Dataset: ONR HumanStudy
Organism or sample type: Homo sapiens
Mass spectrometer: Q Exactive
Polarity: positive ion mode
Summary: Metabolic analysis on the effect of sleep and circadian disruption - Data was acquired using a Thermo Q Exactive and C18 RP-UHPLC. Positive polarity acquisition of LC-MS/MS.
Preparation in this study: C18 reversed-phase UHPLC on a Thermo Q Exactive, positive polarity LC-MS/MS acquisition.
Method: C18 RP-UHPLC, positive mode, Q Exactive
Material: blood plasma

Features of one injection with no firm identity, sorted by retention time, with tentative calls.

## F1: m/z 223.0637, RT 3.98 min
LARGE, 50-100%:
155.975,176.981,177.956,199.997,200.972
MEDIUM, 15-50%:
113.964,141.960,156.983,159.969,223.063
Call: Reads as inorganic or metal-containing ion. A better scan would help confirm this. Estimated probability 0.78.

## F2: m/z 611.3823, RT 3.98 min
LARGE, 50-100%:
381.315 [C27H41O+]
MEDIUM, 15-50%:
83.086 [C6H11+],145.103,255.212,382.325 [C27H42O+•]
SMALL, 0-15%:
81.071 [C6H9+],97.102 [C7H13+],109.102,341.118,399.332
Call: Ion formula probably C33H55O10+. Likely class: Steroids and steroid derivatives. A better scan would help confirm this. Estimated probability 0.86.

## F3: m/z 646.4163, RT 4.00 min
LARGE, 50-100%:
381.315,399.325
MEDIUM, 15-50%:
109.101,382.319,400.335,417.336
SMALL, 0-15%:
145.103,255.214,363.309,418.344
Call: Ion C33H60NO11+, likely [M+NH4]+ of C33H56O11; structure open.

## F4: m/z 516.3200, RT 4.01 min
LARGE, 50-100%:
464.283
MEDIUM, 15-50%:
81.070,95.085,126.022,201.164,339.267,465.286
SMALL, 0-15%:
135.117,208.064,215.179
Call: By mass alone: 135.117 C10H15+, 95.085 C7H11+, 81.070 C6H9+.

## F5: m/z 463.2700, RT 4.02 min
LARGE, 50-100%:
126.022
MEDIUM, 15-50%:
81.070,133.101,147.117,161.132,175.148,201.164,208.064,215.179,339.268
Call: By mass alone: 161.132 C12H17+, 147.117 C11H15+, 133.101 C10H13+, 81.070 C6H9+. Ranked ion formulas (unconfirmed): C27H35N4O3+ (100% of fragment height).

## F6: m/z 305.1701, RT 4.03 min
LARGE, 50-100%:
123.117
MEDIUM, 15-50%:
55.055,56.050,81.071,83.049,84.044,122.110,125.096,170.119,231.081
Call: By mass alone: 123.117 C9H15+, 84.044 C4H6NO+, 81.071 C6H9+, 56.050 C3H6N+, 55.055 C4H7+. Often a marker: 84.044 (glutamate or glutamine fragment); isomers are possible. Ranked ion formulas (unconfirmed): C13H25N2O6+ (74% of fragment height).

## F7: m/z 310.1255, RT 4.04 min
LARGE, 50-100%:
123.117 [C9H15+],141.016 [C4H6NaO4+],263.125
MEDIUM, 15-50%:
81.070 [C6H9+],109.102 [C8H13+],286.925
SMALL, 0-15%:
67.055 [C5H7+],156.013,156.079 [C9H11NNa+],264.132
Call: Ion formula probably C13H21NNaO6+. Estimated probability 0.62.

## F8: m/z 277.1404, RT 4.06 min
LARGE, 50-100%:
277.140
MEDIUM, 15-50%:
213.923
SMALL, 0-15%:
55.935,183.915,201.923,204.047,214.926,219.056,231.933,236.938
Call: Ion formula probably C14H22NaO4+. Another ion of the same compound would help confirm this.
